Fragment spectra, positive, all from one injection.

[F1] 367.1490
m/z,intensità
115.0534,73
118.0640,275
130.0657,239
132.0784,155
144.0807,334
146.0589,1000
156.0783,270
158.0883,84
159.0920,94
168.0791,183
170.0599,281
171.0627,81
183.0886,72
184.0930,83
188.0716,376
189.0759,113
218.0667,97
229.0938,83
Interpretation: [M+H]+ of C17H22N2O7; probably 1-beta-D-Glucopyranosyl-L-tryptophan, NC(Cc1cn(C2OC(CO)C(O)C(O)C2O)c2ccccc12)C(=O)O or a near isomer. Class: Nucleoside and nucleotide analogues. Confidence 0.82. Retention time: 124 s.
Assigned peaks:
115.0534 C9H7+
118.0640 C8H8N+
130.0657 C9H8N+
144.0807 C10H10N+
146.0589 C9H8NO+
159.0920 C10H11N2+
170.0599 C11H8NO+ loss of C6H15NO6
Candidates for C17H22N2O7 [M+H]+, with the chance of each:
0.33 1-beta-D-Glucopyranosyl-L-tryptophan, NC(Cc1cn(C2OC(CO)C(O)C(O)C2O)c2ccccc12)C(=O)O
0.25 Tryptophan 2-C-mannoside, NC(Cc1c(C2OC(CO)C(O)C(O)C2O)[nH]c2ccccc12)C(=O)O
0.05 NC(Cc1c[nH]c2ccccc12)C(=O)OC1C(O)OC(CO)C(O)C1O
0.03 O=C(O)C(Cc1c[nH]c2ccccc12)NC1OC(CO)C(O)C(O)C1O
0.34 something else

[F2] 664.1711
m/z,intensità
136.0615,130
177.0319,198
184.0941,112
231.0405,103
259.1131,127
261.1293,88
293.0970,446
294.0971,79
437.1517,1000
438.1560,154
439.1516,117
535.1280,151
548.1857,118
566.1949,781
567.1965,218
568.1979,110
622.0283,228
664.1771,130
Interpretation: Precursor loses H3PO4 to 566.1949, C5H7NO3 to 535.1280. Formula: undetermined. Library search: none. Retention time: 131 s.

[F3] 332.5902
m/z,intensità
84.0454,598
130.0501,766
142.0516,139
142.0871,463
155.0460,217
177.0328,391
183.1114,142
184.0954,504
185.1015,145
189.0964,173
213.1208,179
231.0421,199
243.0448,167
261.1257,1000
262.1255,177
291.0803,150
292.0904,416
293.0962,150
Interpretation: Fragments with one fitting formula: 130.0501 C5H8NO3+. Formula: undetermined. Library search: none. Retention time: 135 s.

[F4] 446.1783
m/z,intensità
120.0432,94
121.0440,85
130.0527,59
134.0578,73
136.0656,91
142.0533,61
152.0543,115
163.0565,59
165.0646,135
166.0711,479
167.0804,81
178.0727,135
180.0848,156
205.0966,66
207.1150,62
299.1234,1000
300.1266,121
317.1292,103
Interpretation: Likely Tetrahydrofolic acid, Nc1nc2c(c(=O)[nH]1)NC(CNc1ccc(C(=O)NC(CCC(=O)O)C(=O)O)cc1)CN2 (C19H23N7O6, [M+H]+). Class: Pteridines and derivatives. Confidence 0.81. Retention time: 135 s.
Assigned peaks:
120.0432 C7H6NO+
152.0543 C4H10NO5+
165.0646 C8H9N2O2+
167.0804 C8H11N2O2+
178.0727 C7H8N5O+
205.0966 C11H13N2O2+
Candidates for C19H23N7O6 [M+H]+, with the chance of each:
0.81 Tetrahydrofolic acid, Nc1nc2c(c(=O)[nH]1)NC(CNc1ccc(C(=O)NC(CCC(=O)O)C(=O)O)cc1)CN2
0.19 something else

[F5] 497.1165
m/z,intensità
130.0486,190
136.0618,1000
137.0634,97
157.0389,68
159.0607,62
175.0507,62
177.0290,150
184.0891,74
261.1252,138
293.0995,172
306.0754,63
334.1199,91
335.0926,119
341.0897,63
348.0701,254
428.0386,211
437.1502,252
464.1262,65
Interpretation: Likely formula C18H21N6O9P ([M+H]+, ion C18H22N6O9P+). Confidence 0.76. Retention time: 140 s.
Assigned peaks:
130.0486 C5H8NO3+
136.0618 C5H6N5+
Candidates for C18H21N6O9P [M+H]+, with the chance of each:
0.44 2-Amino-3-hydroxy-4-methylbenzoyl-AMP, Cc1ccc(C(=O)OP(=O)(O)OCC2OC(n3cnc4c(N)ncnc43)C(O)C2O)c(N)c1O
0.07 Cc1ncc(COP(=O)(O)OC2C(CO)OC(n3cnc4c(N)ncnc43)C2O)c(C=O)c1O
0.49 something else

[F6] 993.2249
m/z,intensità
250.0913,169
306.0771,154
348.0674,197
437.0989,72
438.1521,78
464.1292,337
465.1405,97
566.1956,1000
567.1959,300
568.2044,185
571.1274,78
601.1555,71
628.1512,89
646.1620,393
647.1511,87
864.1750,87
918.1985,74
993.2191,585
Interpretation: Ion formula probably C36H43N12O18P2+. This ion alone may not settle the call. Confidence 0.62. Retention time: 142 s.

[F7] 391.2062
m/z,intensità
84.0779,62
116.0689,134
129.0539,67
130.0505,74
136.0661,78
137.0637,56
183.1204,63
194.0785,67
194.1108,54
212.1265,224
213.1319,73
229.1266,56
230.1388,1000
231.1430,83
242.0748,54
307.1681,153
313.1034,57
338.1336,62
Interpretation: Ion formula probably C17H31N2O8+. A better scan would help confirm this. Confidence 0.69. Retention time: 143 s.
Assigned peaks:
129.0539 C6H9O3+
130.0505 C5H8NO3+
212.1265 C11H18NO3+ loss of C6H13NO5
230.1388 C11H20NO4+ loss of C6H11NO4
Candidates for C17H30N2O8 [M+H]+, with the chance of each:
0.11 CC(C)CC(NCC(=O)C(O)C(O)C(O)CO)C(=O)N1CCCC1C(=O)O (in silico)
0.89 something else

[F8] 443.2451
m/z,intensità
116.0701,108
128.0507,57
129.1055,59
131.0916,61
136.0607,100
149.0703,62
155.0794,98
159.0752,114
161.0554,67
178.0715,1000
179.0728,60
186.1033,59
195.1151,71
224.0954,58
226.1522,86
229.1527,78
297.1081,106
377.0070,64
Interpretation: Fragments with one fitting formula: 159.0752 C6H11N2O3+, 116.0701 C5H10NO2+. Formula: undetermined. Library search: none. Retention time: 163 s.

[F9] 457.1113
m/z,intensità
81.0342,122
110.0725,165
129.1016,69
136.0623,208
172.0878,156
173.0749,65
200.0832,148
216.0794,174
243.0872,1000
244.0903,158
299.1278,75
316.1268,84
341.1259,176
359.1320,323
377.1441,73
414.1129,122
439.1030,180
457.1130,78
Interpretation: Likely flavin mononucleotide, Cc1cc2nc3c(O)nc(=O)nc-3n(CC(O)C(O)C(O)COP(=O)(O)O)c2cc1C (C17H21N4O9P, [M+H]+). Class: Pteridines and derivatives. Confidence 0.81. Retention time: 168 s.
Assigned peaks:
81.0342 C5H5O+
129.1016 C6H13N2O+
216.0794 C16H10N+
316.1268 C16H18N3O4+ loss of CH4NO5P
341.1259 C15H22N2O5P+ loss of C2N2O4
359.1320 C17H19N4O5+ (*CC(O)C(O)C(O)Cn1c2nc(=O)nc(O)c-2nc2cc(C)c(C)cc21)
377.1441 C17H21N4O6+ loss of HPO3
457.1130 C17H22N4O9P+ precursor
Candidates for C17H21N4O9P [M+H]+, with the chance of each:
0.81 flavin mononucleotide, Cc1cc2nc3c(O)nc(=O)nc-3n(CC(O)C(O)C(O)COP(=O)(O)O)c2cc1C
0.03 Cc1cc2nc3c(=O)[nH]c(=O)nc-3n(CC(O)C(OP(=O)(O)O)C(O)CO)c2cc1C
0.16 something else

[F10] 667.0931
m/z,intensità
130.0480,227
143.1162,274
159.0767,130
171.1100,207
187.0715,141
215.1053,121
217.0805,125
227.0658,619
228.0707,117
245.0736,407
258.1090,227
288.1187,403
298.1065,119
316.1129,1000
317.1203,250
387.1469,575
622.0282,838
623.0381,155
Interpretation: Formula: undetermined. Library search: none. Retention time: 189 s.

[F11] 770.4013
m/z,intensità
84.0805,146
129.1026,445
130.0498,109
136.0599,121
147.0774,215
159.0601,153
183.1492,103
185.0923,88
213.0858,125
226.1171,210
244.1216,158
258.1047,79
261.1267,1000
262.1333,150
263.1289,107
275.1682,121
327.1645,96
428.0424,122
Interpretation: Fragments with one fitting formula: 130.0498 C5H8NO3+, 129.1026 C6H13N2O+, 84.0805 C5H10N+. Formula: undetermined. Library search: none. Retention time: 197 s.

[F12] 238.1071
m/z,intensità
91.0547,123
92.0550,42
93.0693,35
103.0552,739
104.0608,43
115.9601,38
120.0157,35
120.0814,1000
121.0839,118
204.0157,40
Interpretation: Ion formula probably C12H16NO4+. This spectrum alone may not be enough to confirm it. Retention time: 201 s.

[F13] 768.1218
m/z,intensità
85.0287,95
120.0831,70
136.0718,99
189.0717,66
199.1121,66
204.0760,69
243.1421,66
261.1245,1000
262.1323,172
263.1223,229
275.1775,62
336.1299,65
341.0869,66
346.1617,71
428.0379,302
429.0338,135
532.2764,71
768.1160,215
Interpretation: Likely Coenzyme a, CC(C)(COP(=O)(O)OP(=O)(O)OCC1OC(n2cnc3c(N)ncnc32)C(O)C1OP(=O)(O)O)C(O)C(=O)NCCC(=O)NCCS (C21H36N7O16P3S, [M+H]+). Class: Purine nucleotides. Confidence 0.80. Retention time: 203 s.
Assigned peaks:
85.0287 C4H5O2+
120.0831 C5H14NS+
136.0718 C3H10N3O3+
768.1160 C21H37N7O16P3S+ precursor
Candidates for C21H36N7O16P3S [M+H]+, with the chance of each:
0.80 Coenzyme a, CC(C)(COP(=O)(O)OP(=O)(O)OCC1OC(n2cnc3c(N)ncnc32)C(O)C1OP(=O)(O)O)C(O)C(=O)NCCC(=O)NCCS
0.10 CC(C)(COP(=O)(O)OP(=O)(O)OCC1OC(n2cnc3c(N)ncnc32)C(OP(=O)(O)O)C1O)C(O)C(=O)NCCC(=O)NCCS
0.06 CC(C)(CC(O)C(=O)NCCC(=O)NCCS)OP(=O)(O)OP(=O)(O)OCC1OC(n2cnc3c(N)ncnc32)C(O)C1OP(=O)(O)O
0.04 something else

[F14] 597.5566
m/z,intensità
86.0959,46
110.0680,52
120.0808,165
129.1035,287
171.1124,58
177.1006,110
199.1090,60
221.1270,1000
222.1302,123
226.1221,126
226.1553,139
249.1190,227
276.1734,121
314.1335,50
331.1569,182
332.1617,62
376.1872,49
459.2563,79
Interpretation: Fragments with one fitting formula: 120.0808 C8H10N+. Commonly read as 120.0808 (phenylalanine immonium), though other structures fit. Tentative formulas, best first: C36H73N2O4+ (score 0.35, explains 47%). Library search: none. Retention time: 233 s.

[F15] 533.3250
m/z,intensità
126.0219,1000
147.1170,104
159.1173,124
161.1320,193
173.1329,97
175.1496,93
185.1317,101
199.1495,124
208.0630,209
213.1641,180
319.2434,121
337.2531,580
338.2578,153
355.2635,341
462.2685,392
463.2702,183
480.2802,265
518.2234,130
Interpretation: Likely formula C26H45NO7S ([M+NH4]+, ion C26H49N2O7S+). Class: Steroids and steroid derivatives. Confidence 0.96. Retention time: 247 s.
Assigned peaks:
126.0219 C2H8NO3S+
147.1170 C11H15+
159.1173 C12H15+
161.1320 C12H17+
173.1329 C13H17+
185.1317 C14H17+
208.0630 C7H14NO4S+
213.1641 C16H21+
319.2434 C21H35S+
462.2685 C26H40NO4S+ loss of H9NO3
Candidates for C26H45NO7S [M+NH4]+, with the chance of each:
0.27 taurohyocholic acid, CC(CCC(=O)NCCS(=O)(=O)O)C1CCC2C3C(O)C(O)C4CC(O)CCC4(C)C3CCC12C
0.05 CC(CCC(=O)NCCS(=O)(=O)O)C1CCC2C3(O)CCC4CC(O)CCC4(C)C3CC(O)C12C
0.04 CC(CCC(=O)NCCS(=O)(=O)O)C1CCC2(O)C3C(O)CC4CC(O)CCC4(C)C3CCC12C
0.64 something else

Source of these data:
Sample origin: Mus musculus
MS platform: maXis
Study design: Mouse liver extracts from antibiotic-treated mice that were gavaged with bile acids (glycocholic, taurocholic and amino acid-conjugated cholic acids). The study looks at bile acid conjugates in the liver.
Material: liver
Treatment: antibiotics and bile acid gavage
Data set: Antibiotic Mice Liver data
